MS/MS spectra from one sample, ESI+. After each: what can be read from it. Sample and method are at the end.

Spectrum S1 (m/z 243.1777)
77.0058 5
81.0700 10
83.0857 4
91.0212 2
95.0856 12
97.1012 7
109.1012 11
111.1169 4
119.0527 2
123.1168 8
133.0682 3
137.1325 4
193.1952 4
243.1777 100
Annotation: Fragments: 123.1168 C9H15+, 109.1012 C8H13+, 95.0856 C7H11+, 81.0700 C6H9+. Ion C14H27OS+, likely [M+H]+ of C14H26OS; structure open. Eluted at 10.0 min.

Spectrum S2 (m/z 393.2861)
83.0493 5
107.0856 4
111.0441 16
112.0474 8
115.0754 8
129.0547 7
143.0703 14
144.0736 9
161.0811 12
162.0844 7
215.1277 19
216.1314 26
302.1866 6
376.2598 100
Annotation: Best ion formula, uncertain: C21H37N4O3+. A better scan would help confirm this. Eluted at 9.6 min.

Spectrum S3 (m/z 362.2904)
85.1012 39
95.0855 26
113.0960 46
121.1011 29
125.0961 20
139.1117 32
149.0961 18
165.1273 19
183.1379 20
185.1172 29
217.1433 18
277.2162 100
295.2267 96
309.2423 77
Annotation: A weak lead: FA 18:1;O3 methyl ester, C19H36O5, [M+NH4]+. Eluted at 9.7 min.

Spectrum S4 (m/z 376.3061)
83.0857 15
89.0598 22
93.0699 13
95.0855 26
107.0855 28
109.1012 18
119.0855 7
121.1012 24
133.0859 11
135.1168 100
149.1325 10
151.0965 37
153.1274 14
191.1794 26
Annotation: Ion C20H42NO5+, likely [M+NH4]+ of C20H38O5; structure open. Eluted at 9.8 min.

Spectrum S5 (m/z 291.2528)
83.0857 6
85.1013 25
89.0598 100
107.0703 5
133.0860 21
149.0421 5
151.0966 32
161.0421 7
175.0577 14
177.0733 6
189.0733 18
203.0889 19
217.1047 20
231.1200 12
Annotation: Assigned ions: 151.0966 C6H15O4+, 85.1013 C6H13+. Tentatively 2-[2-(2-decoxyethoxy)ethoxy]ethanol, CCCCCCCCCCOCCOCCOCCO or a related isomer (C16H34O4, [M+H]+). Likely class: Organooxygen compounds. Eluted at 10.5 min.
Chance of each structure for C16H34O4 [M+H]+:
- 2-[2-(2-decoxyethoxy)ethoxy]ethanol, CCCCCCCCCCOCCOCCOCCO, p=0.54
- 2-[2-[2-(8-methylnonoxy)ethoxy]ethoxy]ethanol, CC(C)CCCCCCCOCCOCCOCCO, p=0.07
- 2-[2-[2-(3-methylnonoxy)ethoxy]ethoxy]ethanol, CCCCCCC(C)CCOCCOCCOCCO, p=0.03
- 2-[2-[2-(7-methylnonoxy)ethoxy]ethoxy]ethanol, CCC(C)CCCCCCOCCOCCOCCO, p=0.03
- other, p=0.33

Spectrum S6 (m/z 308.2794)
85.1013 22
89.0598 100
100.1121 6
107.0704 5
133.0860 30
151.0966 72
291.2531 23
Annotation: Tentatively 2-[2-(2-decoxyethoxy)ethoxy]ethanol, CCCCCCCCCCOCCOCCOCCO or a related isomer (C16H34O4, [M+NH4]+). Likely class: Organooxygen compounds. Eluted at 10.5 min.
Chance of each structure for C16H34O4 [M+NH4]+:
- 2-[2-(2-decoxyethoxy)ethoxy]ethanol, CCCCCCCCCCOCCOCCOCCO, p=0.56
- 2-[2-[2-(8-methylnonoxy)ethoxy]ethoxy]ethanol, CC(C)CCCCCCCOCCOCCOCCO, p=0.11
- other, p=0.33

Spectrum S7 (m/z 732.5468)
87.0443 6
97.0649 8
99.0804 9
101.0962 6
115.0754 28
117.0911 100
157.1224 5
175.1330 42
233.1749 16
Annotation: Assigned ions: 233.1749 C12H25O4+, 175.1330 C9H19O3+, 117.0911 C6H13O2+, 115.0754 C6H11O2+, 99.0804 C6H11O+, 97.0649 C6H9O+. [M+NH4]+ of C36H74O13; best candidate, uncertain: PPG (12), CC(O)COC(C)COC(C)COC(C)COC(C)COC(C)COC(C)COC(C)COC(C)COC(C)COC(C)COC(C)CO. Likely class: Organooxygen compounds. Eluted at 10.0 min.
Chance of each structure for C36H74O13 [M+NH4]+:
- PPG (12), CC(O)COC(C)COC(C)COC(C)COC(C)COC(C)COC(C)COC(C)COC(C)COC(C)COC(C)COC(C)CO, p=0.68
- OCCCOCCCOCCCOCCCOCCCOCCCOCCCOCCCOCCCOCCCOCCCOCCCO, p=0.05
- other, p=0.27

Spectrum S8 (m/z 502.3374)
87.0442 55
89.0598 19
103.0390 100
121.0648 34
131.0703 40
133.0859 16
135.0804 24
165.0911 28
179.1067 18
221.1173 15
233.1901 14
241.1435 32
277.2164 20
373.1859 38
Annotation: [M+NH4]+ of C26H44O8; best candidate, uncertain: CC(C)(C)CC(C)(C)c1ccc(OCCOCCOCCOCCOCCOCC(=O)O)cc1. Eluted at 10.5 min.
Chance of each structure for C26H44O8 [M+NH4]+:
- CC(C)(C)CC(C)(C)c1ccc(OCCOCCOCCOCCOCCOCC(=O)O)cc1, p=0.59
- CCCCCCCCc1ccc(OCCOCCOCCOCCOCCOCC(=O)O)cc1, p=0.12
- CCCCCC(C)(C)c1ccc(OCCOCCOCCOCCOCCOCC(=O)O)cc1, p=0.03
- other, p=0.26

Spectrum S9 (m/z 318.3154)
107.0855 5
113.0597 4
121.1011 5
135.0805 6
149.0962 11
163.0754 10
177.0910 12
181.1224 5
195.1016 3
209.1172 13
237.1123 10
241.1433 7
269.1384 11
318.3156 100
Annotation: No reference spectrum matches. No confident formula. Small ions: 121.1011 C9H13+, 113.0597 C6H9O2+, 107.0855 C8H11+. Eluted at 9.6 min.

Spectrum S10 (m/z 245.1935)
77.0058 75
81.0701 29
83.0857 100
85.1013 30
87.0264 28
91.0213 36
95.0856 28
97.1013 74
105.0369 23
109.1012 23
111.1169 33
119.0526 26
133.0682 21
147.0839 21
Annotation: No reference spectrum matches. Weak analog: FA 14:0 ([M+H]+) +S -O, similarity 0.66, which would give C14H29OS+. Tentative formulas, best first: C14H29OS+ (score 0.66, explains 100%). The first would be C14H28OS as [M+H]+. Under C14H29OS+: fragments: 83.0857 C6H11+, 77.0058 C2H5OS+. Eluted at 10.3 min.

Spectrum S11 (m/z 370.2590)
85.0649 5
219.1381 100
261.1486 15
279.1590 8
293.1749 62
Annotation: Ion C20H36NO5+, likely [M+NH4]+ of C20H32O5; structure open. Eluted at 10.4 min.

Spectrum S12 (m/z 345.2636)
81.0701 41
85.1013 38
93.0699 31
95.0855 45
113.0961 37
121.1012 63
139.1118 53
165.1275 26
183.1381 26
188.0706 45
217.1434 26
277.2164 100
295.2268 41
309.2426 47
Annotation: A weak lead: FA 18:1;O3 methyl ester, C19H36O5, [M+H]+. Eluted at 9.7 min.

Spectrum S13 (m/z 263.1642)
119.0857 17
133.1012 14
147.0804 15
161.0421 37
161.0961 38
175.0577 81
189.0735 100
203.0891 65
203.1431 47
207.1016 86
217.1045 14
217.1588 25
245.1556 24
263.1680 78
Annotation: Composition C16H23O3+; not identified further. Eluted at 9.9 min.

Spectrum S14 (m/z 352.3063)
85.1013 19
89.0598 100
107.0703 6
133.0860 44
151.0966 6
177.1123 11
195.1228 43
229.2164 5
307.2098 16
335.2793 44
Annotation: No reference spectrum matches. No confident formula. Precursor loses NH3 to 335.2793. Small ions: 133.0860 C6H13O3+, 89.0598 C4H9O2+, 85.1013 C6H13+. Often a marker: 133.0860 (polyethylene glycol unit), 89.0598 (polyethylene glycol unit); isomers are possible. Eluted at 10.5 min.

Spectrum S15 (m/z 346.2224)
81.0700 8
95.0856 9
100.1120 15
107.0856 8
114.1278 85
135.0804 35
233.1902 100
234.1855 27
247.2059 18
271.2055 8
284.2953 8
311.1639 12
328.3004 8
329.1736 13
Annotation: Best ion formula, uncertain: C17H32NO6+. A better scan would help confirm this. Eluted at 9.5 min.

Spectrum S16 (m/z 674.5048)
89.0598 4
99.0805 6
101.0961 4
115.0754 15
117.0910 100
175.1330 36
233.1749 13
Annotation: Peaks explained: 233.1749 C12H25O4+, 175.1330 C9H19O3+, 117.0910 C6H13O2+, 115.0754 C6H11O2+. [M+NH4]+ of C33H68O12, probably PPG (11), CC(O)COC(C)COC(C)COC(C)COC(C)COC(C)COC(C)COC(C)COC(C)COC(C)COC(C)CO. Likely class: Organooxygen compounds. Eluted at 9.7 min.
Chance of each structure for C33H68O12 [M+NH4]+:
- PPG (11), CC(O)COC(C)COC(C)COC(C)COC(C)COC(C)COC(C)COC(C)COC(C)COC(C)COC(C)CO, p=0.71
- other, p=0.29

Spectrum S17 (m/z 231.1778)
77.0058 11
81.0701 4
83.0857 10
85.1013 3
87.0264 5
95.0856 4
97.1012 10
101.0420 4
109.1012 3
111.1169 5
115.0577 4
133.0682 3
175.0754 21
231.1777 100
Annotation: Ion C13H27OS+, likely [M+H]+ of C13H26OS; structure open. A better scan would help confirm this. Eluted at 10.0 min.

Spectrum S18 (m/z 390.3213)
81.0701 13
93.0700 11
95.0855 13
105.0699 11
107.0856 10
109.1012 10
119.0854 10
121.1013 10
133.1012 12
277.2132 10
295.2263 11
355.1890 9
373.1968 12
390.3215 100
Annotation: Best ion formula, uncertain: C21H44NO5+. A better scan would help confirm this. Eluted at 9.7 min.

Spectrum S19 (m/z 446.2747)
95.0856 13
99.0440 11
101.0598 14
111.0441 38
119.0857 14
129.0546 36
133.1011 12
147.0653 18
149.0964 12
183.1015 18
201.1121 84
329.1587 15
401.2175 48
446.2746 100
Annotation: Ion C22H40NO8+, likely [M+NH4]+ of C22H36O8; structure open. Eluted at 9.6 min.

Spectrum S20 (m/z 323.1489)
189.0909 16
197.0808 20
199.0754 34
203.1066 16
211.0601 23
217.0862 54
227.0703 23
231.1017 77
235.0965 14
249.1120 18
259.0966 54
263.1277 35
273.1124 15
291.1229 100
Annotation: Tentatively COC(=O)CCC(C)=CCC1=C(C)C(=O)C(OC)=C(OC)C1=O or a related isomer (C17H22O6, [M+H]+). Eluted at 9.6 min.
Chance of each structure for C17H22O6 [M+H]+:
- COC(=O)CCC(C)=CCC1=C(C)C(=O)C(OC)=C(OC)C1=O, p=0.35
- COC(=O)C1CCC(C2=C(C)C(=O)C(OC)=C(OC)C2=O)CC1, p=0.03
- other, p=0.62

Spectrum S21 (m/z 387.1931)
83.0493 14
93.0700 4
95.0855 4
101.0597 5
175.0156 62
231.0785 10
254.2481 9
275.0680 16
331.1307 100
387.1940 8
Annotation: Main product ions: 101.0597 C5H9O2+, 93.0700 C7H9+, 83.0493 C5H7O+. Ion C21H27N2O5+, likely [M+H]+ of C21H26N2O5; structure open. Eluted at 9.7 min.

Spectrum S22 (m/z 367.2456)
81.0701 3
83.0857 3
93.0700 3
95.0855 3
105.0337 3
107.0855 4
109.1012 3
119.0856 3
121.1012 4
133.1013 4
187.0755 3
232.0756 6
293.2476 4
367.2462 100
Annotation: Ion C19H36NaO5+, likely [M+Na]+ of C19H36O5; structure open. This ion alone may not settle the call. Eluted at 9.7 min.

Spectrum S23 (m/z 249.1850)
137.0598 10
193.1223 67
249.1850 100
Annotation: Peaks explained: 193.1223 C12H17O2+, 137.0598 C8H9O2+. [M+H]+ of C16H24O2, probably 3',5'-Bis(tert-butyl)-4'-hydroxyacetophenone, CC(=O)c1cc(C(C)(C)C)c(O)c(C(C)(C)C)c1. Eluted at 10.4 min.
Chance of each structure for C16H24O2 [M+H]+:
- 3',5'-Bis(tert-butyl)-4'-hydroxyacetophenone, CC(=O)c1cc(C(C)(C)C)c(O)c(C(C)(C)C)c1, p=0.86
- 1-(3,5-dibutyl-4-hydroxyphenyl)ethanone, CCCCc1cc(C(C)=O)cc(CCCC)c1O, p=0.04
- other, p=0.10

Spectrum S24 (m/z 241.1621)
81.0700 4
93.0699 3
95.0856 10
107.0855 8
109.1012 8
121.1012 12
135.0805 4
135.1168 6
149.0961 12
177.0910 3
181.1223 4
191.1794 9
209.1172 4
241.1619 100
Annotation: Ion C14H25OS+, likely [M+H]+ of C14H24OS; structure open. A better scan would help confirm this. Eluted at 9.6 min.

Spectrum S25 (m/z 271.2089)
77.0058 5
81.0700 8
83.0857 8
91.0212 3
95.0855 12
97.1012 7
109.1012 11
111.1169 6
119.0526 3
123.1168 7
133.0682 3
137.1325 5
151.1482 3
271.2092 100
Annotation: Peaks explained: 123.1168 C9H15+, 109.1012 C8H13+, 97.1012 C7H13+, 95.0855 C7H11+, 83.0857 C6H11+, 81.0700 C6H9+. Ion C16H31OS+, likely [M+H]+ of C16H30OS; structure open. Eluted at 10.5 min.

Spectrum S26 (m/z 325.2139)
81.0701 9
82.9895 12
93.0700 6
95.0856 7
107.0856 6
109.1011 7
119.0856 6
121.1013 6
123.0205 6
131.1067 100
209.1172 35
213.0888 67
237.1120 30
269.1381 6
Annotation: Best ion formula, uncertain: C15H34O5P+. A better scan would help confirm this. Eluted at 10.2 min.

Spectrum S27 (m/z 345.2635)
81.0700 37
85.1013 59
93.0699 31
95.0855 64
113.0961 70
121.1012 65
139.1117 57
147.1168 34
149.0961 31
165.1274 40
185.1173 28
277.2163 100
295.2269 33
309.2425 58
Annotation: Fragment formulas: 277.2163 C18H29O2+, 121.1012 C9H13+, 113.0961 C7H13O+. A weak lead: FA 18:1;O3 methyl ester, C19H36O5, [M+H]+. Eluted at 10.2 min.

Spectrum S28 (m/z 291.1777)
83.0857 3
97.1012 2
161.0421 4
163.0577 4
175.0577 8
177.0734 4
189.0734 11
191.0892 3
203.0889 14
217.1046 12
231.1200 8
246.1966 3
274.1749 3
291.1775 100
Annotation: Best ion formula, uncertain: C18H27OS+. Eluted at 10.4 min.

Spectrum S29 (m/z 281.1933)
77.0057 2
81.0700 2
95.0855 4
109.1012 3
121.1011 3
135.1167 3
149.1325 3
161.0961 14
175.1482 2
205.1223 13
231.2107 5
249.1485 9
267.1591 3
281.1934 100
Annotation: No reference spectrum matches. No confident formula. Small ions: 135.1167 C10H15+, 109.1012 C8H13+, 95.0855 C7H11+. Eluted at 10.2 min.

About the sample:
Source given for the study: environmental samples
Instrument: Q Exactive
Preparation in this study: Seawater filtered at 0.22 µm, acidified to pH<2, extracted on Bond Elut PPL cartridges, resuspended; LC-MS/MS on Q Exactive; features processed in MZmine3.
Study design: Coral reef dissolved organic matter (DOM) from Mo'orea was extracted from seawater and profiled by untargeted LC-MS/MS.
Setting: coral reef, Mo'orea
Material: seawater DOM (PPL extract)
Method: Q Exactive LC-MS/MS, PPL extract
Title: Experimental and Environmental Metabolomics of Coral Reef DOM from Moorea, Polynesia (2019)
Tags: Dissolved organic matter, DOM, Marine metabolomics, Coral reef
